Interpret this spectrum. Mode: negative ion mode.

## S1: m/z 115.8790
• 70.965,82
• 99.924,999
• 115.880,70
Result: Reads as inorganic or metal-containing ion. A better scan would help confirm this. Estimated probability 0.78. The spectrum may be mixed. Observed at 21.5 min. CE 21.5.

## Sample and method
Sample origin: Solanum lycopersicum
MS platform: Thermo Q Exactive Plus Orbitrap
Study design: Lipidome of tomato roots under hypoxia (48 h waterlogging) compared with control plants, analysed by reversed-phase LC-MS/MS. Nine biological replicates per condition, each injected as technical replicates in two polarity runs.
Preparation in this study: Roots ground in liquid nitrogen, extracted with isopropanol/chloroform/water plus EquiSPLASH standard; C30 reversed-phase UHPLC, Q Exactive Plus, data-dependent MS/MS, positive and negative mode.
Treatment: control (no waterlogging)
Strain: Moneymaker
Method: C30 reversed phase, negative mode
Extract: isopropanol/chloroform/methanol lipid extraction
Material: roots
Title: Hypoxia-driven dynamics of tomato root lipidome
